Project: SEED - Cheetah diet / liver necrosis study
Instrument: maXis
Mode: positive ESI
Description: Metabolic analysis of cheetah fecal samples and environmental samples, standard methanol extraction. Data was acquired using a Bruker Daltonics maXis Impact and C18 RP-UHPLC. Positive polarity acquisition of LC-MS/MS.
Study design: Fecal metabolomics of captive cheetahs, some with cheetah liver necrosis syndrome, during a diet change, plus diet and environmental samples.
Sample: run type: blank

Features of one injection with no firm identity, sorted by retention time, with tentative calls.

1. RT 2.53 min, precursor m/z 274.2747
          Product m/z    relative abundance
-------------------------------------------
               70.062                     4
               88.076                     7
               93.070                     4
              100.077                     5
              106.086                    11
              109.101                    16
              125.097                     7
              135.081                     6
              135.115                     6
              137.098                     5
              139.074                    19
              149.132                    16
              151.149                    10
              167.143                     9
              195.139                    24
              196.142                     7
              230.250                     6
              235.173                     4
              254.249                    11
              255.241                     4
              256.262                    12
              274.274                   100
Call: Tentative composition C16H36NO2+.

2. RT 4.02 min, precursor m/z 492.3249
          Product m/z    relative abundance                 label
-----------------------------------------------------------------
              251.047                    34          C12H12O4P+
              252.050                     4
              307.110                    61          C16H20O4P+
              308.114                    10
              325.126                     2
              363.172                   100          C20H28O4P+
              364.177                    23
              365.179                     4
              413.327                     3
              419.235                    24          C24H36O4P+
              420.241                     9
              475.298                     6          C28H44O4P+
              476.300                     2
Call: [M+NH4]+ of C28H43O4P; a weak lead is bis(2,4-ditert-butylphenyl) hydrogen phosphate, CC(C)(C)c1ccc(OP(=O)(O)Oc2ccc(C(C)(C)C)cc2C(C)(C)C)c(C(C)(C)C)c1 or something close to it. (p = 0.51).
Candidates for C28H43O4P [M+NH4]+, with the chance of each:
bis(2,4-ditert-butylphenyl) hydrogen phosphate, CC(C)(C)c1ccc(OP(=O)(O)Oc2ccc(C(C)(C)C)cc2C(C)(C)C)c(C(C)(C)C)c1, p=0.43
bis(2,6-ditert-butylphenyl) hydrogen phosphate, CC(C)(C)c1cccc(C(C)(C)C)c1OP(=O)(O)Oc1c(C(C)(C)C)cccc1C(C)(C)C, p=0.04
bis(3,5-ditert-butylphenyl) hydrogen phosphate, CC(C)(C)c1cc(OP(=O)(O)Oc2cc(C(C)(C)C)cc(C(C)(C)C)c2)cc(C(C)(C)C)c1, p=0.03
something else, p=0.50

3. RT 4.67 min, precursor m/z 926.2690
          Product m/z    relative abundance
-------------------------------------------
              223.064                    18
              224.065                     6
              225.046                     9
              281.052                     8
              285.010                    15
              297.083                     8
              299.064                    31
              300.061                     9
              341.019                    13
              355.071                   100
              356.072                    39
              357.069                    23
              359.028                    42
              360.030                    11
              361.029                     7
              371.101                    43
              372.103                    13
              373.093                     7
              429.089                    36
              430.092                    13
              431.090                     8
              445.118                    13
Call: Reads as siloxane background ion. (p = 0.95)

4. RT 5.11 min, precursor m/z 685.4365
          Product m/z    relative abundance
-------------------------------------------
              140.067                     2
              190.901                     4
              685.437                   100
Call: Composition C42H63NaO4P+; not identified further. This ion alone may not settle the call.

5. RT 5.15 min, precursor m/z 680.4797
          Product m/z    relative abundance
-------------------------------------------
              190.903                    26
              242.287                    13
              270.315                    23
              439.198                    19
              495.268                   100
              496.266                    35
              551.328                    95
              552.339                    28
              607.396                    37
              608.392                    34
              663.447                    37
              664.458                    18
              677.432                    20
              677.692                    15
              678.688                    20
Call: Tentative composition C42H67NO4P+. This ion alone may not settle the call.

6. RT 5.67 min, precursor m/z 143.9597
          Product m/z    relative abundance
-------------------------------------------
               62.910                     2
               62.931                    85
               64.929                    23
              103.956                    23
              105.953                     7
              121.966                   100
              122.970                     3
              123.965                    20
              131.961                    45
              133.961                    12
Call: Reads as inorganic or metal-containing ion. (p = 0.80)

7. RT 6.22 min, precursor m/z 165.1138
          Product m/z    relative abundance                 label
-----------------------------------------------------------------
               82.053                     5
               82.065                     7              C5H8N+
               83.061                    27             C4H7N2+
               97.075                     6
              106.066                     8              C7H8N+
              107.059                    25
              109.076                    11             C6H9N2+
              111.093                     7            C6H11N2+
              121.090                     7
              122.073                    17
              123.080                    12
              123.094                    10
              124.087                   100            C6H10N3+
              125.072                     6
              135.082                    13
              136.090                    29
              136.114                     6
              147.093                    11
              148.088                    38            C8H10N3+
              149.092                     6
              150.097                     6
              163.097                    21
Call: Tentative composition C8H13N4+. (p = 0.86)

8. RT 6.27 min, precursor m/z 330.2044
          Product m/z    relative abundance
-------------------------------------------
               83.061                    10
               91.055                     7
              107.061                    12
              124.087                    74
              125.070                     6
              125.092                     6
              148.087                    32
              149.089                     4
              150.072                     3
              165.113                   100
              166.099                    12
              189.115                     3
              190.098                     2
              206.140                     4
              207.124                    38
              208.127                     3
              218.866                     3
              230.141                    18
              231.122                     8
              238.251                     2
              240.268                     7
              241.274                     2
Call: No confident formula. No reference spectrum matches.

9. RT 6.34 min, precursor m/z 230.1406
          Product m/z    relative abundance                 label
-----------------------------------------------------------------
               66.031                     2
               82.067                     2
              100.957                     2
              107.060                    32             C6H7N2+
              115.965                     2
              116.953                     3
              117.961                     4
              118.967                    12
              119.976                     6
              120.965                     6
              124.087                    70            C6H10N3+
              125.089                     4
              128.963                     5
              131.060                     2
              148.086                    31            C8H10N3+
              149.082                    16             C7H9N4+
              150.082                     3
              150.959                     3
              172.090                     4
              173.088                     2
              189.115                    10
              230.140                   100           precursor
Call: Tentative composition C12H16N5+. A better scan would help confirm this. (p = 0.81)

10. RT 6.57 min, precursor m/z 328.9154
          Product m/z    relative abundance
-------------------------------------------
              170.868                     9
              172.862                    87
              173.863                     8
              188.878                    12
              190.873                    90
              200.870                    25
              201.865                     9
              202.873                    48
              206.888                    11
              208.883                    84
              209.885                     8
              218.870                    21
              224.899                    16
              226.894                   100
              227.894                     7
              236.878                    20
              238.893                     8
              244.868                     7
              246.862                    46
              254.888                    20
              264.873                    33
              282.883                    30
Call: Reads as inorganic or metal-containing ion. (p = 0.80)

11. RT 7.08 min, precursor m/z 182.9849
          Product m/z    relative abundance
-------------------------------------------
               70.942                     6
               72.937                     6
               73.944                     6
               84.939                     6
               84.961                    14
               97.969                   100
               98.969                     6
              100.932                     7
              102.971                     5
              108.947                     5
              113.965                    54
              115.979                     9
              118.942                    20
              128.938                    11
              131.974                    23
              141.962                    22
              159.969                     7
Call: Reads as inorganic or metal-containing ion. (p = 0.80)

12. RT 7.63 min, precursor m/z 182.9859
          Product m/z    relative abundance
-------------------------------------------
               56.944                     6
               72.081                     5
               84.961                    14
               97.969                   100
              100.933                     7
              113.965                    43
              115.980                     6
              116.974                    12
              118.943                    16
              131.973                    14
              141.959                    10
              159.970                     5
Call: Reads as inorganic or metal-containing ion. (p = 0.80)

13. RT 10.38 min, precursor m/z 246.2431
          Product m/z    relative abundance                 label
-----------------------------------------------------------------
               70.066                     4
               84.960                     3
               88.077                     5
              102.090                     5
              106.087                    13
              163.027                     2
              184.205                     2
              202.223                     3
              228.232                    21           C14H30NO+
              229.234                     3
              230.239                     2
              246.243                   100           precursor
Call: Tentative composition C14H32NO2+. The call may need more than this one scan. (p = 0.75)

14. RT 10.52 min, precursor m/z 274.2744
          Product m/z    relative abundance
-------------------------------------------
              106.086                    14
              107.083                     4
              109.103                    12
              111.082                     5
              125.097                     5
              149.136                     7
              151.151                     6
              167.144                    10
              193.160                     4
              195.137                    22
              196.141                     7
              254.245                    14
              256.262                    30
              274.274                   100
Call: Composition C16H36NO2+; not identified further.

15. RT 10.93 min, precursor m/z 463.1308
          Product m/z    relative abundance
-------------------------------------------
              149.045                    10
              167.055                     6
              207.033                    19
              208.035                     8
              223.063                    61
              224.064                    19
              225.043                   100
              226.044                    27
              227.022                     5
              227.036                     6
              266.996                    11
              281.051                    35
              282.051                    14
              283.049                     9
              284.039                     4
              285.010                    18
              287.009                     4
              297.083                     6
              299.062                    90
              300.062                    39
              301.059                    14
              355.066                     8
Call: No confident formula. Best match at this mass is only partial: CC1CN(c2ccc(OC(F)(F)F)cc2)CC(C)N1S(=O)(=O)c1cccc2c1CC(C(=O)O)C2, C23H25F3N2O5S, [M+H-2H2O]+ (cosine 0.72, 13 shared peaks).

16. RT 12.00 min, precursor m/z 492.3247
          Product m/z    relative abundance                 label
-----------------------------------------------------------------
              231.786                     7
              251.048                    25          C12H12O4P+
              274.801                     9
              307.111                    49          C16H20O4P+
              307.800                     6
              308.111                    18
              318.789                     7
              319.791                     5
              336.810                     9
              363.172                   100          C20H28O4P+
              363.787                     9
              364.174                    24
              408.790                    13
              413.323                     9
              419.240                    17
              420.237                     8
Call: Tentative composition C28H47NO4P+. This ion alone may not settle the call. (p = 0.87)

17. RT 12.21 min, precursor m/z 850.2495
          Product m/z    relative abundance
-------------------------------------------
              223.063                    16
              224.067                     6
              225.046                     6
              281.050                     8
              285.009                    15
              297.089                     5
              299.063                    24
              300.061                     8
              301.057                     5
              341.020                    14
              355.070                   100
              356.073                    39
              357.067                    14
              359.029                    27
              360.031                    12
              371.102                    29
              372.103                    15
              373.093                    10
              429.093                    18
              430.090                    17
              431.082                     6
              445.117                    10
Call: Reads as siloxane background ion. (p = 0.95)

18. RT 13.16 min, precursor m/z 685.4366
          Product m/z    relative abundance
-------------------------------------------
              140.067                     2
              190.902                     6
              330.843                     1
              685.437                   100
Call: Composition C42H63NaO4P+; not identified further. This ion alone may not settle the call.

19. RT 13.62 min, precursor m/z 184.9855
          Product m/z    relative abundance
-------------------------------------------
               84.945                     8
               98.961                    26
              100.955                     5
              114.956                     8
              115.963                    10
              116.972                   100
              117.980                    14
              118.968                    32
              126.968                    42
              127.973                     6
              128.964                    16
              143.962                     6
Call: Reads as inorganic or metal-containing ion. (p = 0.80)

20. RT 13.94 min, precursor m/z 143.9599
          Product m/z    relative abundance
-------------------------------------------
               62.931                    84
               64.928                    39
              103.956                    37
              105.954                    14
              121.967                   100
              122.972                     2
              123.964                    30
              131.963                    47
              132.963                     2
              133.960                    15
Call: Reads as inorganic or metal-containing ion. (p = 0.80)

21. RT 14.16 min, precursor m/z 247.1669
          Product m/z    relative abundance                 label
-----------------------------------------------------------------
               83.061                     4
              124.087                   100            C6H10N3+
              125.091                     6
              148.088                    22            C8H10N3+
              149.095                     4
              165.117                     6
              189.110                     4
Call: Tentative composition C12H19N6+. (p = 0.74)

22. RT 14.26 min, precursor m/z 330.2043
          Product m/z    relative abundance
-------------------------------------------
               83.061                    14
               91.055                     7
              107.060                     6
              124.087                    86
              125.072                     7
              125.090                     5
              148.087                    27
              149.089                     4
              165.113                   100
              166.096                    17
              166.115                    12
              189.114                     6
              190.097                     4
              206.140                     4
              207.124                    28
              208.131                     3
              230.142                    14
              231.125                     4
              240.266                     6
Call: No confident formula. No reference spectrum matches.
